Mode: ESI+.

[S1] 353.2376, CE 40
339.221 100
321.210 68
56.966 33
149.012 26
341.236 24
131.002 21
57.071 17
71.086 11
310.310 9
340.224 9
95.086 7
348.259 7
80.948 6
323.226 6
Fragments with one fitting formula: 95.086 C7H11+, 71.086 C5H11+. The spectrum may be mixed. Elutes at 10.7 min.

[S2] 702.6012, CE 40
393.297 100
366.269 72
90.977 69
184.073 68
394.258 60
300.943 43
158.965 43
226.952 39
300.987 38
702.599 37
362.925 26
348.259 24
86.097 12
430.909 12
Fragments with one fitting formula: 86.097 C5H12N+. Elutes at 10.7 min.

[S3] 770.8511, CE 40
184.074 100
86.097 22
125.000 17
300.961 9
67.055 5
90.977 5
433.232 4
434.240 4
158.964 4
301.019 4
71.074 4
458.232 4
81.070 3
Fragments with one fitting formula: 86.097 C5H12N+, 67.055 C5H7+. Elutes at 10.8 min.

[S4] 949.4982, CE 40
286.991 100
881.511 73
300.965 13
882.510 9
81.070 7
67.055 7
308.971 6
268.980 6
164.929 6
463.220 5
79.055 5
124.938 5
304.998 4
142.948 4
Fragments with one fitting formula: 81.070 C6H9+, 79.055 C6H7+, 67.055 C5H7+. Elutes at 10.9 min.

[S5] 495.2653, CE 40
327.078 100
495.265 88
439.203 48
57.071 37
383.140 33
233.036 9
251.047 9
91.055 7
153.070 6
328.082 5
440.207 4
Ion formula C30H40O4P+; adduct and structure open. The spectrum may be mixed. Elutes at 10.9 min.

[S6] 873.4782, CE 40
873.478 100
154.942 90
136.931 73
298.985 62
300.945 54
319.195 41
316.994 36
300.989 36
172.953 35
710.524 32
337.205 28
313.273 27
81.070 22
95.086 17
Fragments with one fitting formula: 95.086 C7H11+, 81.070 C6H9+. Elutes at 11.0 min.

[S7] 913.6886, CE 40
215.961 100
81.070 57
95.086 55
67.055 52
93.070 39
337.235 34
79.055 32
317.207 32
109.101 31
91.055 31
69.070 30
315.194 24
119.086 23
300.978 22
Ion formula probably C57H94NaO7+. The spectrum may be mixed. Elutes at 11.2 min.
Peak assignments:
- 67.055 C5H7+
- 69.070 C5H9+
- 79.055 C6H7+
- 81.070 C6H9+
- 91.055 C7H7+
- 93.070 C7H9+
- 95.086 C7H11+
- 109.101 C8H13+
- 119.086 C9H11+
- 315.194 C18H28NaO3+
- 337.235 C18H34NaO4+

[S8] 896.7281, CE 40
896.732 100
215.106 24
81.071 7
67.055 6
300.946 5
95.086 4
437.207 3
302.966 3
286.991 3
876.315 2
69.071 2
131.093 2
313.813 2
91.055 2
Fragments with one fitting formula: 95.086 C7H11+, 81.071 C6H9+, 67.055 C5H7+. Elutes at 11.2 min.

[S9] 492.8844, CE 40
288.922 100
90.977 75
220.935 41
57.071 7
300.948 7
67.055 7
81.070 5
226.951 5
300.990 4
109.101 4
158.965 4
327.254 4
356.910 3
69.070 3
Reads as inorganic or metal-containing ion. Elutes at 11.2 min.

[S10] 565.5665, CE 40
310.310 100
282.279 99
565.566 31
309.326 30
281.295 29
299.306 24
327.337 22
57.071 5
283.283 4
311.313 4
C36H73N2O2+; most likely C36H72N2O2 as [M+H]+. No structure assigned. Likely class: Fatty Acyls. Elutes at 11.3 min.
Possible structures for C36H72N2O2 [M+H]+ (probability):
- 0.55 N-[2-(hexadecanoylamino)ethyl]octadecanamide, CCCCCCCCCCCCCCCCCC(=O)NCCNC(=O)CCCCCCCCCCCCCCC
- 0.45 something else
Peak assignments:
- 57.071 C4H9+
- 281.295 C18H37N2+
- 282.279 C18H36NO+
- 299.306 C18H39N2O+
- 309.326 C20H41N2+
- 327.337 C20H43N2O+
- 565.566 C36H73N2O2+ (precursor)

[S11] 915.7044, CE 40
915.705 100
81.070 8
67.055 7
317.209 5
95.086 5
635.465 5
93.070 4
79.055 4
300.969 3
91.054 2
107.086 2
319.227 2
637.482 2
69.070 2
C57H96NaO7+; most likely C57H96O7 as [M+Na]+. No structure assigned. Elutes at 11.3 min.
Peak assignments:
- 67.055 C5H7+
- 69.070 C5H9+
- 79.055 C6H7+
- 81.070 C6H9+
- 91.054 C7H7+
- 93.070 C7H9+
- 95.086 C7H11+
- 107.086 C8H11+
- 317.209 C18H30NaO3+
- 319.227 C20H31O3+
- 635.465 C39H64NaO5+
- 637.482 C39H66NaO5+
- 915.705 C57H96NaO7+ (precursor)

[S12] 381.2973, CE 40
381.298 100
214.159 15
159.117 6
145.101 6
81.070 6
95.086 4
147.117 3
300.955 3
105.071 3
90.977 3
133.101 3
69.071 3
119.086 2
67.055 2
Ion formula probably C21H42NaO4+. The call may need more than this one scan. Elutes at 11.3 min.
Peak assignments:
- 67.055 C5H7+
- 69.071 C5H9+
- 81.070 C6H9+
- 95.086 C7H11+
- 105.071 C8H9+
- 119.086 C9H11+
- 133.101 C10H13+
- 145.101 C11H13+
- 147.117 C11H15+
- 159.117 C12H15+
- 381.298 C21H42NaO4+ (precursor)

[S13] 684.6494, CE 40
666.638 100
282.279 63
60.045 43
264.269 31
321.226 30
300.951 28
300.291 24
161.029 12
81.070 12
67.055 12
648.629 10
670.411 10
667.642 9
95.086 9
Ion formula C42H86NO5+; adduct and structure open. Likely class: Sphingolipids. Elutes at 11.3 min.
Peak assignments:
- 60.045 C2H6NO+
- 67.055 C5H7+
- 81.070 C6H9+
- 95.086 C7H11+
- 264.269 C18H34N+
- 282.279 C18H36NO+
- 300.291 C18H38NO2+
- 648.629 C42H82NO3+ loss of 2 H2O

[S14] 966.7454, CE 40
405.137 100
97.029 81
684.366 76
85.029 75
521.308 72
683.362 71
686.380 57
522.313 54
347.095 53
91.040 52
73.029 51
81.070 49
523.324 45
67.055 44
Fragments with one fitting formula: 97.029 C5H5O2+, 91.040 C3H7O3+, 85.029 C4H5O2+, 81.070 C6H9+, 73.029 C3H5O2+, 67.055 C5H7+. The spectrum may be mixed. Elutes at 11.4 min.

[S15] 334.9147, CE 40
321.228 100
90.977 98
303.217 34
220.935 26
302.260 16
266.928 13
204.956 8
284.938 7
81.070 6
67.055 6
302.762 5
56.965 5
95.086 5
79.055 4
Fragments with one fitting formula: 95.086 C7H11+, 81.070 C6H9+, 67.055 C5H7+. The spectrum may be mixed. Elutes at 11.5 min.

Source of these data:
Organism or sample type: Triticum aestivum
Instrument: Thermo Q Exactive HF-X Orbitrap
This injection: extract: 80% methanol; method: positive polarity, C18; strain: Zhoumai 22; material: grain; chromatography: Reversed phase; Thermo Hypersil GOLD C18 (100 x 2.1mm, 1.9um); cultivar: ZM22
Project: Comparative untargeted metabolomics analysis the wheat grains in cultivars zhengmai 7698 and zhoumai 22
